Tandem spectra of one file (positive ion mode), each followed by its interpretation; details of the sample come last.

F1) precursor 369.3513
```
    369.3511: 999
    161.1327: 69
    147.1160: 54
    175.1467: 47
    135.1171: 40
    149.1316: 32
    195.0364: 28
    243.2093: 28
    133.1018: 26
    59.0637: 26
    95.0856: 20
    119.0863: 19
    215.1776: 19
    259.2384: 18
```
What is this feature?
Ion formula probably C27H45+. Class: Steroids and steroid derivatives. Elutes at 12.5 min.
Peak assignments: 369.3511: precursor | 243.2093: C18H27+ (C9H18 lost) | 161.1327: C12H17+ | 149.1316: C11H17+ | 147.1160: C11H15+ | 135.1171: C10H15+ | 133.1018: C10H13+ | 119.0863: C9H11+ | 95.0856: C7H11+
Chance of each structure: 5-beta-cholestan-3-beta,6-beta-diol, CC(C)CCCC(C)C1CCC2C3CC(O)C4CC(O)CCC4(C)C3CCC12C as [M+H-2H2O]+ 10% | Cholesterol, CC(C)CCCC(C)C1CCC2C3CC=C4CC(O)CCC4(C)C3CCC12C as [M+H-H2O]+ 4% | CC(C)CCCC(C)C1CC2C3CC=C4CC(O)CCC4(C)C3CCC2(C)C1 as [M+H-H2O]+ 4% | CC(C)CCCCCC1CCC2C3CC=C4CC(O)CCC4(C)C3CCC12C as [M+H-H2O]+ 3% | something else 79%

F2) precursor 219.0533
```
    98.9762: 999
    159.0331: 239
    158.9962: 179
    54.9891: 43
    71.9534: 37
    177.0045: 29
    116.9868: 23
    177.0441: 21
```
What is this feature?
Reads as metal adduct ion. Elutes at 18.1 min.

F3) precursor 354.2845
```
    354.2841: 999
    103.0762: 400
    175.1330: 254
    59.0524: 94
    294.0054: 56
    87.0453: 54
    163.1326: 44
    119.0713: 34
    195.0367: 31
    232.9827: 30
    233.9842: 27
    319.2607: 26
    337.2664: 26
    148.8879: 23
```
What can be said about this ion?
C17H40NO6+; most likely C17H36O6 as [M+NH4]+. No structure assigned. Class: Organooxygen compounds. Elutes at 11.6 min.
Peak assignments: 354.2841: precursor | 175.1330: C9H19O3+ (C8H21NO3 lost) | 163.1326: C8H19O3+ (C9H21NO3 lost) | 119.0713: C5H11O3+ | 103.0762: C5H11O2+ | 87.0453: C4H7O2+
Chance of each structure for C17H36O6 [M+NH4]+: CCCCOCCOCCOCOCCOCCOCCCC 39% | something else 61%

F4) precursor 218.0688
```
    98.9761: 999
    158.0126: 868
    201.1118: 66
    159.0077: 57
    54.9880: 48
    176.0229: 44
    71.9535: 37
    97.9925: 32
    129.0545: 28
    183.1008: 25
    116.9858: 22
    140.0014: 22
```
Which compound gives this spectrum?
Probably not a sample metabolite as such: calcium adduct ion, CaC7H16NO4+. Elutes at 13.1 min.

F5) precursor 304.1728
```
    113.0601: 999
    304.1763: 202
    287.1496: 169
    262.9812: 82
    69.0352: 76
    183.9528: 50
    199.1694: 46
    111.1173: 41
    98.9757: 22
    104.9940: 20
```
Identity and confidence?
[M+NH4]+ of C14H22O6, probably C=C(C)C(=O)OCCOCCOCCOC(=O)C(=C)C. Class: Carboxylic acids and derivatives. Elutes at 13.3 min.
Peak assignments: 304.1763: precursor | 287.1496: C14H23O6+ (NH3 lost) | 199.1694: C12H23O2+ (C2H3NO4 lost) | 113.0601: C6H9O2+ (C8H17NO4 lost) | 111.1173: C8H15+ (C6H11NO6 lost)
Chance of each structure for C14H22O6 [M+NH4]+: C=C(C)C(=O)OCCOCCOCCOC(=O)C(=C)C 79% | something else 21%

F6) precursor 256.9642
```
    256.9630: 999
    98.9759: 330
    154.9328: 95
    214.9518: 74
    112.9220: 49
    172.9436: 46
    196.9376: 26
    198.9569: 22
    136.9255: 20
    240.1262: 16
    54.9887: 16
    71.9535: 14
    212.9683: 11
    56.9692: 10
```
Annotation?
Reads as inorganic or metal-containing ion. Elutes at 18.1 min.

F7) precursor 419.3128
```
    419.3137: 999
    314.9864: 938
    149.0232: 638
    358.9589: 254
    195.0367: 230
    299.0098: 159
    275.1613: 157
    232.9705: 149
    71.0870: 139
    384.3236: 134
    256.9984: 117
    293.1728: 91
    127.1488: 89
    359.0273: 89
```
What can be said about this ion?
Composition C26H43O4+; not identified further. A better scan would help confirm this. Some main peaks are unassigned, so the spectrum may be mixed. Elutes at 17.5 min.

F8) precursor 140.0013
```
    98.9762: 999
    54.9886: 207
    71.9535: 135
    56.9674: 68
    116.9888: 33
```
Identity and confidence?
Reads as inorganic or metal-containing ion. Elutes at 18.2 min.

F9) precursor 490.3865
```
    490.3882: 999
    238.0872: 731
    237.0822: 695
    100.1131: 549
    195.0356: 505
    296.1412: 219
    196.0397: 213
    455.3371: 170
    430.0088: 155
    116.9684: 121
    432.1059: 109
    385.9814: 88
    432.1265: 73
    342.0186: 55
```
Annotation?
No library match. No confident formula. Small ions: 100.1131 C6H14N+. Elutes at 15.2 min.

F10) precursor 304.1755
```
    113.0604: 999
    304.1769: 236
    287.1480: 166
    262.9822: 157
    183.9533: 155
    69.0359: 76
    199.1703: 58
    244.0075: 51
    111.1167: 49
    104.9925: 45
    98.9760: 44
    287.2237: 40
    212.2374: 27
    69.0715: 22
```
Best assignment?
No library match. Formula candidates: C14H26NO6+, score 0.58. Under C14H26NO6+: main product ions: 287.1480 C14H23O6+, 199.1703 C12H23O2+, 113.0604 C6H9O2+, 111.1167 C8H15+. Elutes at 16.8 min.

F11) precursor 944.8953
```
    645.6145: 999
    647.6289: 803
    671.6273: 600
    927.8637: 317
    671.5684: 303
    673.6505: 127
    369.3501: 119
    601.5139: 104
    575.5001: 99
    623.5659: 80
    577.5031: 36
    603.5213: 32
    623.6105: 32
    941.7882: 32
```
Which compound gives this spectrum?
Ion formula probably C61H118NO5+. Elutes at 11.6 min.
Peak assignments: 673.6505: C45H85O3+ | 647.6289: C43H83O3+ | 645.6145: C43H81O3+ | 623.5659: C39H75O5+ | 575.5001: C37H67O4+ | 369.3501: C27H45+

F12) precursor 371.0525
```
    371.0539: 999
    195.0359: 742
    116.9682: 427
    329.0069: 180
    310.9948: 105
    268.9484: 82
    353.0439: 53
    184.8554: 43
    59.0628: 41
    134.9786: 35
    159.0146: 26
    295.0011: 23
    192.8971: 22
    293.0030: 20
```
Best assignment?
Reads as metal adduct ion. Elutes at 17.9 min.

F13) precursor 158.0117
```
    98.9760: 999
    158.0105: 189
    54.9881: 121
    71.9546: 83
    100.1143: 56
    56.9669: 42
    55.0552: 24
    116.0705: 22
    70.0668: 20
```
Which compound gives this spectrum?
Reads as inorganic or metal-containing ion. Elutes at 11.5 min.

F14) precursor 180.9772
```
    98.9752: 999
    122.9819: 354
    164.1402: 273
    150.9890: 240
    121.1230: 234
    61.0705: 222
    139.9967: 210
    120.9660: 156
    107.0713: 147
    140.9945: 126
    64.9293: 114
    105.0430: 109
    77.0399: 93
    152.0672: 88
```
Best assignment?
Reads as inorganic or metal-containing ion. Elutes at 11.5 min.

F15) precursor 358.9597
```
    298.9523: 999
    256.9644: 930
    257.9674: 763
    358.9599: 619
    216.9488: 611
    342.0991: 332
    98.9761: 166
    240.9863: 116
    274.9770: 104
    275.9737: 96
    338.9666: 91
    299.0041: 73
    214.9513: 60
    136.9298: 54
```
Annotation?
Reads as inorganic or metal-containing ion. Elutes at 18.2 min.

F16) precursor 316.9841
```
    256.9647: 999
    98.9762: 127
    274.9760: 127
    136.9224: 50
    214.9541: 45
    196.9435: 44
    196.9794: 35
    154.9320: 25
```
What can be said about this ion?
Reads as inorganic or metal-containing ion. Elutes at 18.0 min.

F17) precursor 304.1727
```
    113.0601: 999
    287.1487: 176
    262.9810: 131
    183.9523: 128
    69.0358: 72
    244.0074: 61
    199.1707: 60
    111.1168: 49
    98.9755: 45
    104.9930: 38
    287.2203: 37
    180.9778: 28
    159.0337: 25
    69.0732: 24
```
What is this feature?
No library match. Formula candidates: C14H26NO6+, score 0.48. Losses from the precursor: NH3 to 287.1487. Elutes at 16.3 min.

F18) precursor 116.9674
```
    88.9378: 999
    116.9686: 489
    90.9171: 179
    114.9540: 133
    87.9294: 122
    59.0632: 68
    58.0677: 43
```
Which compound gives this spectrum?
Reads as inorganic or metal-containing ion. Elutes at 11.5 min.

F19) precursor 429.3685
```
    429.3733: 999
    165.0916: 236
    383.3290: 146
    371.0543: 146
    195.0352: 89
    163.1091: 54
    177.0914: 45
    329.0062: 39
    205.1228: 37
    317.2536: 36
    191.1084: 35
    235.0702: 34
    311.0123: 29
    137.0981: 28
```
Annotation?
C29H49O2+; most likely C29H48O2 as [M+H]+. No structure assigned. Elutes at 11.4 min.

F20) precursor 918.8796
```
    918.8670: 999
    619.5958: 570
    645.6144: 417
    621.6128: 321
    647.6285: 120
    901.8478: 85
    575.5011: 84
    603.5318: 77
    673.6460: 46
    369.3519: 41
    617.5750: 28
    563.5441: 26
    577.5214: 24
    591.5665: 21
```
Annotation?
Ion formula probably C59H116NO5+. A better scan would help confirm this. Elutes at 11.6 min.

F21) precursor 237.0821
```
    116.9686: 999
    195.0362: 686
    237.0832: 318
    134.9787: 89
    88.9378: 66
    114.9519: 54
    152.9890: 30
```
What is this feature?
Probably not a sample metabolite as such: calcium adduct ion, CaC8H21O3S+. Elutes at 11.7 min.

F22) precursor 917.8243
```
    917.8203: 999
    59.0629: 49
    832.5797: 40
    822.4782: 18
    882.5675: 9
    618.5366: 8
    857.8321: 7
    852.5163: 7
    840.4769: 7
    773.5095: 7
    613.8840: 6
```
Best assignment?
Ion formula probably C57H109N2O6+. This ion alone may not settle the call. Elutes at 14.3 min.

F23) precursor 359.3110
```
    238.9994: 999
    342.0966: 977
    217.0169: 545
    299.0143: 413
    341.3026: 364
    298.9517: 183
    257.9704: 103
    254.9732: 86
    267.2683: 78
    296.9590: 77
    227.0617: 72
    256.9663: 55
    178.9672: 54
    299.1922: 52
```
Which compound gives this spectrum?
Ion formula probably C21H43O4+. A better scan would help confirm this. Elutes at 13.2 min.

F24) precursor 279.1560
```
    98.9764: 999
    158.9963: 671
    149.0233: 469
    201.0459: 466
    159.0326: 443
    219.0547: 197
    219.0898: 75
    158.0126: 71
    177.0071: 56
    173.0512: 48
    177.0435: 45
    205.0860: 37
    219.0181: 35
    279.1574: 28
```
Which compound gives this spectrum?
Probably not a sample metabolite as such: calcium adduct ion, CaC10H27N2O4+. Elutes at 11.8 min.

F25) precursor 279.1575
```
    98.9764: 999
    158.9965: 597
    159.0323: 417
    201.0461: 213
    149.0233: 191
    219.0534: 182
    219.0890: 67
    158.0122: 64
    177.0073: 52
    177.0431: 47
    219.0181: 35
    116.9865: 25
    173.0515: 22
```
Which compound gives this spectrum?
Probably not a sample metabolite as such: calcium adduct ion, CaC10H27N2O4+. Elutes at 17.5 min.

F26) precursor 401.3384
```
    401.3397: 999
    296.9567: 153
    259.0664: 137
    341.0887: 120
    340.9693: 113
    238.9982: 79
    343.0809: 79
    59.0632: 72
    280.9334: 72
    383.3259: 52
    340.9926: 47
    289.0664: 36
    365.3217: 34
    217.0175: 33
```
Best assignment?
Ion formula probably C27H45O2+. The call may need more than this one scan. Elutes at 15.9 min.

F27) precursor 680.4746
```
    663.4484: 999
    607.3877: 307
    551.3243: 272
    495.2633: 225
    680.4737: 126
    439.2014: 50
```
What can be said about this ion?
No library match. Formula candidates: C35H70NO9S+, score 0.59. If right, neutral C35H66O9S, [M+NH4]+. Under C35H70NO9S+: peaks explained: 663.4484 C35H67O9S+, 607.3877 C31H59O9S+, 551.3243 C27H51O9S+, 495.2633 C23H43O9S+, 439.2014 C19H35O9S+. Losses from the precursor: NH3 to 663.4484. Elutes at 17.4 min.

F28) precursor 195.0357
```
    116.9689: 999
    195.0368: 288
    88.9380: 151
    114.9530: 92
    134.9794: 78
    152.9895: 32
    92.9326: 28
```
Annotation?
Reads as inorganic or metal-containing ion. Elutes at 11.7 min.

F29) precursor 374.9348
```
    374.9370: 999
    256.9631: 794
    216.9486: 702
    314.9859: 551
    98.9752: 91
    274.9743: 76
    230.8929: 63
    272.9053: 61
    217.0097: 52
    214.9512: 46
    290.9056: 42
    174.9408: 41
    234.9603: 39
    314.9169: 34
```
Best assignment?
Reads as inorganic or metal-containing ion. Elutes at 18.1 min.

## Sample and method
Organism: Homo sapiens
Run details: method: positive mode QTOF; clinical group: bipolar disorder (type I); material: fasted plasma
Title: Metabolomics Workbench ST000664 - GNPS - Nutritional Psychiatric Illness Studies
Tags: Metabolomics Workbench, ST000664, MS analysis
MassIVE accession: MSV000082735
